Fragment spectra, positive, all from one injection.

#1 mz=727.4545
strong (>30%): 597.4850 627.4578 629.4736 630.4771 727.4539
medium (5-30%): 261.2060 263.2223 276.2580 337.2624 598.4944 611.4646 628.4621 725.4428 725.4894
Neutral losses: H3PO4 to 629.4736. No formula scored well. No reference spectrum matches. RT 6.9 min.

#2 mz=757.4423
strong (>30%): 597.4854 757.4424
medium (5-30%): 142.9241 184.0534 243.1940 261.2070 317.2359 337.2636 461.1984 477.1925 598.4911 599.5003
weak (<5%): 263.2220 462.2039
No formula scored well. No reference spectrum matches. RT 7.0 min.

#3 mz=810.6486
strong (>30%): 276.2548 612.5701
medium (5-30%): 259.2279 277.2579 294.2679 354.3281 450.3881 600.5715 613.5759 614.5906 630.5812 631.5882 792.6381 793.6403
Neutral losses: H2O to 792.6381, C6H12O6 to 630.5812. No formula scored well. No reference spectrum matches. RT 8.1 min.

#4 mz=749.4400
strong (>30%): 463.2769 651.4623 [C39H64NaO6+ (loss of H3PO4)] 652.4637 653.4721 [C39H66NaO6+ (loss of HO4P)] 749.4384 [precursor]
medium (5-30%): 184.0536 187.0166 464.2824 465.2823 635.4625 654.4750 746.4641 747.4964 747.5383
Tentative composition C39H67NaO10P+. Confidence 0.59. RT 6.7 min.

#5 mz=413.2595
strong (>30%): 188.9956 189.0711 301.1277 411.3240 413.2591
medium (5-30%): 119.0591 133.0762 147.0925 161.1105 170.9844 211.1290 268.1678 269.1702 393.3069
By mass alone: 133.0762 C8H9N2+. No formula scored well. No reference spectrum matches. RT 6.8 min.

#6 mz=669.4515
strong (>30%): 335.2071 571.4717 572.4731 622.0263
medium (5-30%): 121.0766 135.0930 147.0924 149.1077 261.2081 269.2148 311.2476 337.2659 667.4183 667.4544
Neutral losses: H3PO4 to 571.4717. By mass alone: 149.1077 C9H13N2+. No formula scored well. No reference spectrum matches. RT 6.9 min.

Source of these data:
Organism: Phylloporus arenicola
Acquired on: impact HD
This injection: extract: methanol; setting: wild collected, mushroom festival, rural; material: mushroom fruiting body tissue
Title: Mount Pisgah Mushrooms 2019 Samples
